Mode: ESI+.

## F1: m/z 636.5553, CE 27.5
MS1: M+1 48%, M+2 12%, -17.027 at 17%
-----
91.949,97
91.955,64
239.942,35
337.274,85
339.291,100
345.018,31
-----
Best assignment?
Likely formula C39H70O5 ([M+NH4]+, ion C39H74NO5+). Observed at 12.9 min.

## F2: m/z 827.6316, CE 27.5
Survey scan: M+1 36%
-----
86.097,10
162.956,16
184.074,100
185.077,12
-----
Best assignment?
Likely the lipid PC 38:4 (C46H84NO8P, [M+NH4]+). Another ion of the same compound would help confirm this. Observed at 12.9 min.
Assigned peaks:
- 86.097 = C5H12N+
- 184.074 = C5H15NO4P+

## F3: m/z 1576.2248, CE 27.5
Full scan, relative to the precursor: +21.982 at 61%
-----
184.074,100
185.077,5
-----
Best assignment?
[2M+H]+ of PC 36:1, C44H86NO8P. Another ion of the same compound would help confirm this. Observed at 12.9 min.
Assigned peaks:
- 184.074 = C5H15NO4P+

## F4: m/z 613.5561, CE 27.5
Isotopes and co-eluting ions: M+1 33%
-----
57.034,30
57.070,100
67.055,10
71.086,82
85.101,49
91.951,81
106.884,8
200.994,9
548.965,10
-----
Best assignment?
Low-mass fragments fit 85.101 C6H13+, 71.086 C5H11+, 67.055 C5H7+, 57.070 C4H9+, 57.034 C3H5O+. No confident formula. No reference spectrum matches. Observed at 12.9 min.

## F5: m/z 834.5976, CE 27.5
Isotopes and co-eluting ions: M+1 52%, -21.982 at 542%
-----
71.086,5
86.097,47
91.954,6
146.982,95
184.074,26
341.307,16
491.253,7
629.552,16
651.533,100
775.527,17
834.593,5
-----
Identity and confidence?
Likely formula C46H86NO8P ([M+Na]+, ion C46H86NNaO8P+). Class: Glycerophospholipids. Observed at 12.8 min.
Assigned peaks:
- 71.086 = C5H11+
- 86.097 = C5H12N+
- 146.982 = C2H5NaO4P+
- 341.307 = C21H41O3+
- 491.253 = C25H41NaO6P+
- 775.527 = C43H77NaO8P+ (C3H9N lost)
- 834.593 = C46H86NNaO8P+ precursor

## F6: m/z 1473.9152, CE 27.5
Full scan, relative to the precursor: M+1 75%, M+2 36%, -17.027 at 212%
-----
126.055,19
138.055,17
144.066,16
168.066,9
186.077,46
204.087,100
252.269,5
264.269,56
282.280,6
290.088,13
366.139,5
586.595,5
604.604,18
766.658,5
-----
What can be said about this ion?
Ion formula probably C71H133N4O27+. Observed at 12.8 min.
Assigned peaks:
- 126.055 = C6H8NO2+
- 138.055 = C7H8NO2+
- 144.066 = C6H10NO3+
- 168.066 = C8H10NO3+
- 186.077 = C8H12NO4+
- 204.087 = C8H14NO5+
- 252.269 = C17H34N+
- 264.269 = C18H34N+
- 282.280 = C18H36NO+
- 290.088 = C11H16NO8+

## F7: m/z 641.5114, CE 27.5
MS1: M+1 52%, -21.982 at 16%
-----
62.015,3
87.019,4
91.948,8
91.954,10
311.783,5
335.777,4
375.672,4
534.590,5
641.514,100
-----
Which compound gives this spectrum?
The ion is C39H70NaO5+. Another ion of the same compound would help confirm this. Observed at 12.8 min.

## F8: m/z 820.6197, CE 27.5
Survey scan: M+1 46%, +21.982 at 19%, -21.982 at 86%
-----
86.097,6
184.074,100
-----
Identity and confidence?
Likely formula C48H86NO7P ([M+H]+, ion C48H87NO7P+). Class: Glycerophospholipids. Observed at 12.8 min.
Assigned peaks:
- 86.097 = C5H12N+
- 184.074 = C5H15NO4P+

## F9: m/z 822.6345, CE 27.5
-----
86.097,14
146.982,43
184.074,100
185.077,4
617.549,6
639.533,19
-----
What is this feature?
Tentatively the lipid PC O-40:6 (C48H86NO7P, [M+H]+). The selected precursor is its M+2 isotope peak. The spectrum may be mixed. Observed at 12.8 min.

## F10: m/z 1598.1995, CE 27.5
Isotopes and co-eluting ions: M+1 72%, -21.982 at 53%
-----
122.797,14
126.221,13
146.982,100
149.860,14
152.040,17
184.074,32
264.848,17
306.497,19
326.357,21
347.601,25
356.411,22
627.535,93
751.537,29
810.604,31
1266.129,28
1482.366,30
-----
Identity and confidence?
The ion is C88H172N2NaO16P2+. Another ion of the same compound would help confirm this. Some main peaks are unassigned, so the spectrum may be mixed. Observed at 12.7 min.

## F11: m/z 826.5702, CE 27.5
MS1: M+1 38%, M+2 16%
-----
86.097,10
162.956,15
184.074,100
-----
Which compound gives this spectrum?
Likely the lipid PC 36:1 (C44H86NO8P, [M+K]+). Another ion of the same compound would help confirm this. Observed at 12.9 min.
Assigned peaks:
- 86.097 = C5H12N+
- 162.956 = C2H5KO4P+

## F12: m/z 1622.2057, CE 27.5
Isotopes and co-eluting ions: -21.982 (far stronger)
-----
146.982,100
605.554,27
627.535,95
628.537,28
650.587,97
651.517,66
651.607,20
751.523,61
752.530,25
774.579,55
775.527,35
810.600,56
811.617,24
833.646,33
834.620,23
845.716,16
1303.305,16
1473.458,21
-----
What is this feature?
Ion formula probably C90H172N2NaO16P2+. Another ion of the same compound would help confirm this. Some main peaks are unassigned, so the spectrum may be mixed. Observed at 12.8 min.

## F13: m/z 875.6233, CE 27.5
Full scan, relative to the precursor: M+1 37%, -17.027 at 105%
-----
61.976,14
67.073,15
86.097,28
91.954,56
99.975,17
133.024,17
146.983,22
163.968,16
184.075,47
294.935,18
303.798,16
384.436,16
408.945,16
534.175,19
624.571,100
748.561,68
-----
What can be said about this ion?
Ion formula probably C48H89N2NaO8P+. Another ion of the same compound would help confirm this. Observed at 12.7 min.
Assigned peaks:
- 86.097 = C5H12N+
- 146.983 = C2H5NaO4P+

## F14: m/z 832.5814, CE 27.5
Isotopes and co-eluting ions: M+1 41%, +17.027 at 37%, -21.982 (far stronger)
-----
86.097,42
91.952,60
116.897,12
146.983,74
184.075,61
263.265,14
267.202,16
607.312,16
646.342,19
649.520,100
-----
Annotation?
Likely formula C46H84NO8P ([M+Na]+, ion C46H84NNaO8P+). Class: Glycerophospholipids. A better scan would help confirm this. Observed at 12.8 min.
Assigned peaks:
- 86.097 = C5H12N+
- 146.983 = C2H5NaO4P+

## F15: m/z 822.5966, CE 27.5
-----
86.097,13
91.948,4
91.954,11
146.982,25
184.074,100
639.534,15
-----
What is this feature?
Ion formula probably C45H86NNaO8P+. Another ion of the same compound would help confirm this. The spectrum may be mixed. Observed at 12.8 min.
Assigned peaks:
- 86.097 = C5H12N+
- 146.982 = C2H5NaO4P+

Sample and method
Instrument: Thermo Q Exactive Orbitrap
This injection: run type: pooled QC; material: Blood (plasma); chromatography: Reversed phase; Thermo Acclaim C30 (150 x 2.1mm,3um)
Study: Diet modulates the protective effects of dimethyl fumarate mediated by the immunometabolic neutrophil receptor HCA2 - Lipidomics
